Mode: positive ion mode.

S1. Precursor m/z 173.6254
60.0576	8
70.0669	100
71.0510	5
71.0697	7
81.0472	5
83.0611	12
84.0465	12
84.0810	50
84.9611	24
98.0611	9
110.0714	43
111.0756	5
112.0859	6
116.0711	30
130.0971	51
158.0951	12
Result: No confident match or formula. Retention 15 s.

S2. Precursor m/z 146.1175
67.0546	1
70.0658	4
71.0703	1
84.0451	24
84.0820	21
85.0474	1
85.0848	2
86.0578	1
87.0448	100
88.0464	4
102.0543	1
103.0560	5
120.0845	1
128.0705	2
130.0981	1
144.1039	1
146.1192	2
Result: Losses from the precursor: C3H9N to 87.0448. Ion formula C7H16NO2+; adduct and structure open. This scan alone may not settle the call. Retention 17 s.

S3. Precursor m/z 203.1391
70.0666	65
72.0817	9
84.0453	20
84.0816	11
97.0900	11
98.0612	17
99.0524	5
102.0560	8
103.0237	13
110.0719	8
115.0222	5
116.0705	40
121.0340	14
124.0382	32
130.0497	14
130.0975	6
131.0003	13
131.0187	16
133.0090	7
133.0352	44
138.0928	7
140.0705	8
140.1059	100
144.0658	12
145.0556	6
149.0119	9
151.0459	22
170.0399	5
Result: Losses from the precursor: C3H9N to 144.0658. Tentative composition C9H19N2O3+. Retention 18 s.

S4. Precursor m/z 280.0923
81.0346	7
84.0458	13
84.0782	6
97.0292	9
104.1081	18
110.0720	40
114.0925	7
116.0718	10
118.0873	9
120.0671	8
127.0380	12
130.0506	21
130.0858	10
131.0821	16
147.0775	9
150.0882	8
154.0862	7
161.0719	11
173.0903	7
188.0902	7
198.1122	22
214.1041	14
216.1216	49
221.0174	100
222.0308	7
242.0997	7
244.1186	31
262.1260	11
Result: Ion formula C8H20NNaO6P+; adduct and structure open. This scan alone may not settle the call. Retention 18 s.

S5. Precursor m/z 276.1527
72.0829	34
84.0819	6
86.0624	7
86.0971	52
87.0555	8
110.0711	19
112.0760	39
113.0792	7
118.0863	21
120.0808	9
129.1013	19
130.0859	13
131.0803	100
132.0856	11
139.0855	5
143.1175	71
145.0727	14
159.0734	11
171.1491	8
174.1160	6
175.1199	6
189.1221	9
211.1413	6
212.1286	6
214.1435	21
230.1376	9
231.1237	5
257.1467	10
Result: Small ions: 118.0863 C5H12NO2+, 110.0711 C5H8N3+, 86.0971 C5H12N+. Often a marker: 110.0711 (histidine immonium), 86.0971 (leucine or isoleucine immonium); isomers are possible. Retention 26 s.

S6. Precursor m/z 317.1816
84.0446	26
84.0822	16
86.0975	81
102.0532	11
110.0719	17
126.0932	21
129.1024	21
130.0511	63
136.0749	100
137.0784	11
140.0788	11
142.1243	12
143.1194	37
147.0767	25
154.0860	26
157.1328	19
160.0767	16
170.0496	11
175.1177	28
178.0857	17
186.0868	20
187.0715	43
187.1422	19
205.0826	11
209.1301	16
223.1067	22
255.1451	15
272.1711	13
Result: Tentative composition C13H25N4O5+. Retention 26 s.
Candidates for C13H24N4O5 [M+H]+, with the chance of each: Leu-Gly-Gln, CC(C)CC(N)C(=O)NCC(=O)NC(CCC(N)=O)C(=O)O, p=0.12 | Gly-Ile-Gln, CCC(C)C(NC(=O)CN)C(=O)NC(CCC(N)=O)C(=O)O, p=0.05 | Ile-Gly-Gln, CCC(C)C(N)C(=O)NCC(=O)NC(CCC(N)=O)C(=O)O, p=0.05 | Gly-Leu-Gln, CC(C)CC(NC(=O)CN)C(=O)NC(CCC(N)=O)C(=O)O, p=0.05 | something else, p=0.73

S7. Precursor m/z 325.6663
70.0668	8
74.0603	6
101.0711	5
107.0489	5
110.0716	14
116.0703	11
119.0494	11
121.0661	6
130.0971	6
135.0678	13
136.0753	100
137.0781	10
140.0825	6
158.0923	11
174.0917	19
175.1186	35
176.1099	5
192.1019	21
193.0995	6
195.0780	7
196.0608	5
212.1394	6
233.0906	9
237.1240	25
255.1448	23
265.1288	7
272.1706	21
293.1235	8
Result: Small ions: 116.0703 C5H10NO2+, 110.0716 C5H8N3+, 74.0603 C3H8NO+. Retention 27 s.

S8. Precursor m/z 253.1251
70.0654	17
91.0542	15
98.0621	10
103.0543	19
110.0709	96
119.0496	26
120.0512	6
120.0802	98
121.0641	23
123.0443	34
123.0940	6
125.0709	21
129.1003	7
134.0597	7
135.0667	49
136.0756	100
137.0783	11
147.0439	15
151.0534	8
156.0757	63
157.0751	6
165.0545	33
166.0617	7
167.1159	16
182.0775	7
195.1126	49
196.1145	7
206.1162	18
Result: Small ions: 135.0667 C6H7N4+, 123.0443 C7H7O2+, 110.0709 C5H8N3+. Often a marker: 110.0709 (histidine immonium); isomers are possible. Retention 27 s.

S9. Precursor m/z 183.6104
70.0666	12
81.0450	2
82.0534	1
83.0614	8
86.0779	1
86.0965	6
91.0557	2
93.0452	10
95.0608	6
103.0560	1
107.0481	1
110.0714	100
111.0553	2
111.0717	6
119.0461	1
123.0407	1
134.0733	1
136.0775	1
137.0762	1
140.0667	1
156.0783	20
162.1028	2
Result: Not annotated. Retention 28 s.

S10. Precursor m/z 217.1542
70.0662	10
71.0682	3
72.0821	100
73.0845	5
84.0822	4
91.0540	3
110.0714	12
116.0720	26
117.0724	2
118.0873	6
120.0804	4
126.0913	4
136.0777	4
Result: Tentative composition C10H21N2O3+. This spectrum alone may not be enough to confirm it. Retention 29 s.

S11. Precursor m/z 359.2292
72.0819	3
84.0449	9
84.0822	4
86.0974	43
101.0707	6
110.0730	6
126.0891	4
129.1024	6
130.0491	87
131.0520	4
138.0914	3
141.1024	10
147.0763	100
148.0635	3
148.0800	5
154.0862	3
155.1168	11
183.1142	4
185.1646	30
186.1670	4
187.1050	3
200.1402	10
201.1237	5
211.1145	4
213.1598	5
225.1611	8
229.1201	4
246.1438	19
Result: Likely formula C16H30N4O5 ([M+H]+, ion C16H31N4O5+). Class: Polypeptides. Retention 29 s.
Candidates for C16H30N4O5 [M+H]+, with the chance of each: Val-Leu-Gln, CC(C)CC(NC(=O)C(N)C(C)C)C(=O)NC(CCC(N)=O)C(=O)O, p=0.21 | Val-Ile-Gln, CCC(C)C(NC(=O)C(N)C(C)C)C(=O)NC(CCC(N)=O)C(=O)O, p=0.12 | something else, p=0.67

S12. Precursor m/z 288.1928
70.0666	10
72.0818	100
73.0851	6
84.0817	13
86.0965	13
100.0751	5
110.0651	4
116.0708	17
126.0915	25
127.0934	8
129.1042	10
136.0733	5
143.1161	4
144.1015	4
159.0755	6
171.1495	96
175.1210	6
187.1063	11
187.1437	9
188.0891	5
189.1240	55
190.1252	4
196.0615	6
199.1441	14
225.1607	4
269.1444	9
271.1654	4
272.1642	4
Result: Likely formula C13H25N3O4 ([M+H]+, ion C13H26N3O4+). This scan alone may not settle the call. Retention 31 s.
Candidates for C13H25N3O4 [M+H]+, with the chance of each: Val-Ala-Val, CC(NC(=O)C(N)C(C)C)C(=O)NC(C(=O)O)C(C)C, p=0.14 | Val-Val-Ala, CC(NC(=O)C(NC(=O)C(N)C(C)C)C(C)C)C(=O)O, p=0.08 | something else, p=0.78

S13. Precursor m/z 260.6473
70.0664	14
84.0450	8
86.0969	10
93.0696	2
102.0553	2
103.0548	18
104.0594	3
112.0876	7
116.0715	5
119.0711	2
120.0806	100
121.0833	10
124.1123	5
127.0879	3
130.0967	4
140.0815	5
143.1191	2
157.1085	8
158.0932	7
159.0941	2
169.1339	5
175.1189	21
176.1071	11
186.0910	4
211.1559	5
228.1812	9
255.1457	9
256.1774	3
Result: No confident match or formula. Retention 37 s.

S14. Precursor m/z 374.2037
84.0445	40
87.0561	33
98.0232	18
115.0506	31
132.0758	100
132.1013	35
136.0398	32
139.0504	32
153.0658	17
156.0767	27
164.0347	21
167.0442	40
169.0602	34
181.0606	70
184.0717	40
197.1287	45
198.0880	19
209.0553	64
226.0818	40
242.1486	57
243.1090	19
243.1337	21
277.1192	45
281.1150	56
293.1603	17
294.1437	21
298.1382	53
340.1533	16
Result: Small ions: 139.0504 C6H7N2O2+, 115.0506 C4H7N2O2+, 84.0445 C4H6NO+. Often a marker: 84.0445 (glutamate or glutamine fragment); isomers are possible. Retention 42 s.

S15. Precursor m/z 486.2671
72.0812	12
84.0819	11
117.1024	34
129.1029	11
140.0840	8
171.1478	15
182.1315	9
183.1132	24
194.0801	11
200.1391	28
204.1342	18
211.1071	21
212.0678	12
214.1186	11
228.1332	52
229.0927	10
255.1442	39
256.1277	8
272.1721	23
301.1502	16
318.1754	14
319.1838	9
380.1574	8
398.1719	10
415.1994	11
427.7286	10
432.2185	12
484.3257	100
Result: Small ions: 129.1029 C6H13N2O+, 117.1024 C5H13N2O+, 72.0812 C4H10N+. Retention 42 s.

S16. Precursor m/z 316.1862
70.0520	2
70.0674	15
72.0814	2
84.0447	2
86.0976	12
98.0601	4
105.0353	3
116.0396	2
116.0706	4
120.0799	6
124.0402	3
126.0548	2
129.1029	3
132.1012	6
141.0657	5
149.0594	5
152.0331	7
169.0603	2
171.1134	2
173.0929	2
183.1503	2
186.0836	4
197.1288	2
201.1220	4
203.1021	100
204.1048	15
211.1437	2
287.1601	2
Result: Tentative composition C14H26N3O5+. This spectrum alone may not be enough to confirm it. Retention 44 s.
Candidates for C14H25N3O5 [M+H]+, with the chance of each: Ser-Pro-Ile, CCC(C)C(NC(=O)C1CCCN1C(=O)C(N)CO)C(=O)O, p=0.16 | Ser-Pro-Leu, CC(C)CC(NC(=O)C1CCCN1C(=O)C(N)CO)C(=O)O, p=0.05 | something else, p=0.79

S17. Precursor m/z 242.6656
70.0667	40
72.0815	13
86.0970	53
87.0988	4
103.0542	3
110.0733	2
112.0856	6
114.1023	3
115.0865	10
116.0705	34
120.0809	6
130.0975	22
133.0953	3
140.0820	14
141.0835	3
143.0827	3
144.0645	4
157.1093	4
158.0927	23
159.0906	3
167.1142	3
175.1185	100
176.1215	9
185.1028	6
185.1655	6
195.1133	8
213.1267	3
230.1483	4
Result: Unassigned. Retention 45 s.

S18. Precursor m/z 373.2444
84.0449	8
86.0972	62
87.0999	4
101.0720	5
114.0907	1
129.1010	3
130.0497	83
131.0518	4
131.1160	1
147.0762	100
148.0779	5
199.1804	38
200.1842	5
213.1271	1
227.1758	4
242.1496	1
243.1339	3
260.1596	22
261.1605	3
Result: Tentatively Ile-Ile-Gln, CCC(C)C(N)C(=O)NC(C(=O)NC(CCC(N)=O)C(=O)O)C(C)CC or a related isomer (C17H32N4O5, [M+H]+). Class: Polypeptides. Retention 47 s.
Candidates for C17H32N4O5 [M+H]+, with the chance of each: Leu-Leu-Gln, CC(C)CC(N)C(=O)NC(CC(C)C)C(=O)NC(CCC(N)=O)C(=O)O, p=0.12 | Ile-Ile-Gln, CCC(C)C(N)C(=O)NC(C(=O)NC(CCC(N)=O)C(=O)O)C(C)CC, p=0.09 | Leu-Ile-Gln, CCC(C)C(NC(=O)C(N)CC(C)C)C(=O)NC(CCC(N)=O)C(=O)O, p=0.08 | Ile-Leu-Gln, CCC(C)C(N)C(=O)NC(CC(C)C)C(=O)NC(CCC(N)=O)C(=O)O, p=0.07 | something else, p=0.64

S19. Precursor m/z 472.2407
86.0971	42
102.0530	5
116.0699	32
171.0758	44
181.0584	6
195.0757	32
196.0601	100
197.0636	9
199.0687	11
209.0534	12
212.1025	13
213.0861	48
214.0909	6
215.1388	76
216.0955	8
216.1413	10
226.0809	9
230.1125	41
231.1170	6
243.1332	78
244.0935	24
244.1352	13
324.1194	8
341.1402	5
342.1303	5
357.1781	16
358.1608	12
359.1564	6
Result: Tentative composition C20H34N5O8+. Retention 47 s.

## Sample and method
Source given for the study: food metagenome
Instrument: maXis
Preparation in this study: Food samples extracted following Global FoodOmics protocol; analysed by untargeted LC-MS/MS on a maXis qTOF instrument; injection volume and dilution vary.
Method: dilution 1x
Material: Unoaked sake
Data set: GFOP - subsets - Qemistree
Repository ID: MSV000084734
